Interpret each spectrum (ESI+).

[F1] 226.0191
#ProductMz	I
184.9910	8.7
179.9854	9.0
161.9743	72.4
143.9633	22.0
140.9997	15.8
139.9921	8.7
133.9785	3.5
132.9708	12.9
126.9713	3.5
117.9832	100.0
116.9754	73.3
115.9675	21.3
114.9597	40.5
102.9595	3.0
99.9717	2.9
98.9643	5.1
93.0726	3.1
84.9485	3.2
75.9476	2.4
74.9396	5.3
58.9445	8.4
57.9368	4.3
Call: Likely inorganic or metal-containing ion. Estimated probability 0.80. Elutes at 7.1 min.

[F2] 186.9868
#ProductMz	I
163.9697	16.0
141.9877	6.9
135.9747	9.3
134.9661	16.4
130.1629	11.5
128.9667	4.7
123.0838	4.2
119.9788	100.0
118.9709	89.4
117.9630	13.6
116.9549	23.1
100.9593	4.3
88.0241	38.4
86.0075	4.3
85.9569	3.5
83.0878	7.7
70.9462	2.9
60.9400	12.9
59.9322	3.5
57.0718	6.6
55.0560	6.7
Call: Likely inorganic or metal-containing ion. Estimated probability 0.80. Elutes at 7.2 min.

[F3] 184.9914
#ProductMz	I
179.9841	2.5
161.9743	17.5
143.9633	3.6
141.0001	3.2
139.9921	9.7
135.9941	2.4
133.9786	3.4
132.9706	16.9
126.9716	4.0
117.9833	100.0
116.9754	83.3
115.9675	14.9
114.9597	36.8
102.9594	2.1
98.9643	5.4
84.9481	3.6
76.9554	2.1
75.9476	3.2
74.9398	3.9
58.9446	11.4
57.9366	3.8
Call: Likely inorganic or metal-containing ion. Estimated probability 0.80. Elutes at 7.0 min.

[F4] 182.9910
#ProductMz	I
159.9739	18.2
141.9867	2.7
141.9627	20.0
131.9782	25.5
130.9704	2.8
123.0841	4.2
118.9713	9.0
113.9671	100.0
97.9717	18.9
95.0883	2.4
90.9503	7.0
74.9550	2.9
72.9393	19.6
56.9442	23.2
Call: Likely inorganic or metal-containing ion. Estimated probability 0.80. Elutes at 7.0 min.

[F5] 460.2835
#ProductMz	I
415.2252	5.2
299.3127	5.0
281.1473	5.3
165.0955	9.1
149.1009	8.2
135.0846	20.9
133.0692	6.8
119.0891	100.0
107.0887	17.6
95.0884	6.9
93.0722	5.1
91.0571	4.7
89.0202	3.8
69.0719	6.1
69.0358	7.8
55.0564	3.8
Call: Best ion formula, uncertain: C23H43NO6P+. Another ion of the same compound would help confirm this. Some main peaks are unassigned, so the spectrum may be mixed. Elutes at 7.0 min.

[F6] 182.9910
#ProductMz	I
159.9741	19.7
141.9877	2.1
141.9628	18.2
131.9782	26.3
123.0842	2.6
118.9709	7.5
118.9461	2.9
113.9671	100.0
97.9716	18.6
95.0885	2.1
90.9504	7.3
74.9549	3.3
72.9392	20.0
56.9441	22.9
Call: Likely inorganic or metal-containing ion. Estimated probability 0.80. Elutes at 7.1 min.

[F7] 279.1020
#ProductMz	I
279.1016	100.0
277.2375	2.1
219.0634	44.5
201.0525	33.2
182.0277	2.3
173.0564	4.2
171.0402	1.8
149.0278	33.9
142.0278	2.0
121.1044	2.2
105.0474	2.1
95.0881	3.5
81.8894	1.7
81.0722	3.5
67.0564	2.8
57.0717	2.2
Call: Best ion formula, uncertain: C10H19N2O5S+. This spectrum alone may not be enough to confirm it. Elutes at 7.1 min.

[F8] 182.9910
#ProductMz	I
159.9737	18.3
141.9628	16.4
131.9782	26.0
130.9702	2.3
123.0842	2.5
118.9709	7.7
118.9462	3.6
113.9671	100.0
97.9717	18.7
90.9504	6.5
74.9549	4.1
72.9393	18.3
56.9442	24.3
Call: Likely inorganic or metal-containing ion. Estimated probability 0.80. Elutes at 7.1 min.

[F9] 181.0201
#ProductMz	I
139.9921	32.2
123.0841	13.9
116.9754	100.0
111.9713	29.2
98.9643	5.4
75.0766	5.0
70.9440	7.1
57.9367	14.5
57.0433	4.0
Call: Likely inorganic or metal-containing ion. Estimated probability 0.80. Elutes at 7.1 min.

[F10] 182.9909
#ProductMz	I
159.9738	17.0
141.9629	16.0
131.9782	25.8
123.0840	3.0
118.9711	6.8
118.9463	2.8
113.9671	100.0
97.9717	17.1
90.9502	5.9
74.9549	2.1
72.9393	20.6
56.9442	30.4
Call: Likely inorganic or metal-containing ion. Estimated probability 0.80. Elutes at 7.2 min.

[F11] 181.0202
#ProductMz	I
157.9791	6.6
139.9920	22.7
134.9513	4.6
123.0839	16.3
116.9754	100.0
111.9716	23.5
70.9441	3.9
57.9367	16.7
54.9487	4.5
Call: Likely inorganic or metal-containing ion. Estimated probability 0.80. Elutes at 7.1 min.

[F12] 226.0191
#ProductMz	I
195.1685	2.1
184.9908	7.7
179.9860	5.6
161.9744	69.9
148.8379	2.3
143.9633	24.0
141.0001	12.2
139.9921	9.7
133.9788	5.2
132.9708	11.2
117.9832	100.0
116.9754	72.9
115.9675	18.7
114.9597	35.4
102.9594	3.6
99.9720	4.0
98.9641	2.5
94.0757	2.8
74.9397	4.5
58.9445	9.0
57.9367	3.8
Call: Likely inorganic or metal-containing ion. Estimated probability 0.80. Elutes at 7.0 min.

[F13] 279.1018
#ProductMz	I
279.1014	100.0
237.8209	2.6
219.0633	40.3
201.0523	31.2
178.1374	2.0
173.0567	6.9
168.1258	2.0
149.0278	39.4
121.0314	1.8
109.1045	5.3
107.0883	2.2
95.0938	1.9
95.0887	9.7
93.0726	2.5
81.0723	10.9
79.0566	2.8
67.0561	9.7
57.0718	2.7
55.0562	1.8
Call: Best ion formula, uncertain: C10H19N2O5S+. This spectrum alone may not be enough to confirm it. Elutes at 7.1 min.

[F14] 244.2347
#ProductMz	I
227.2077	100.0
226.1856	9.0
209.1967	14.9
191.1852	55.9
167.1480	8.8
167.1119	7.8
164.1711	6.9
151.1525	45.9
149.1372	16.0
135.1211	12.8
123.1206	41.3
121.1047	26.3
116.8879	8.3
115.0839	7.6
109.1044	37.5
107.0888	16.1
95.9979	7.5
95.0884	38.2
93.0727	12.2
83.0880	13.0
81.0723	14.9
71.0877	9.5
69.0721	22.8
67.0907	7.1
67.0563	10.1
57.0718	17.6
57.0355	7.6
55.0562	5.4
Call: Losses from the precursor: NH3 to 227.2077, H2O + NH3 to 209.1967. Elutes at 7.0 min.

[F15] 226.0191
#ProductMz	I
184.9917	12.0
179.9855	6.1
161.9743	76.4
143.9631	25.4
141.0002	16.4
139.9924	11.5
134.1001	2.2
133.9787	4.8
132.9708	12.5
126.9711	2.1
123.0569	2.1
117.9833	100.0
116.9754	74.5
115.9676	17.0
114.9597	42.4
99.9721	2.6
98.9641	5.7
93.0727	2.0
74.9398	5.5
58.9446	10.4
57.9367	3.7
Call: Likely inorganic or metal-containing ion. Estimated probability 0.80. Elutes at 7.1 min.

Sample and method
Organism: Mus musculus
MS platform: Q Exactive
Study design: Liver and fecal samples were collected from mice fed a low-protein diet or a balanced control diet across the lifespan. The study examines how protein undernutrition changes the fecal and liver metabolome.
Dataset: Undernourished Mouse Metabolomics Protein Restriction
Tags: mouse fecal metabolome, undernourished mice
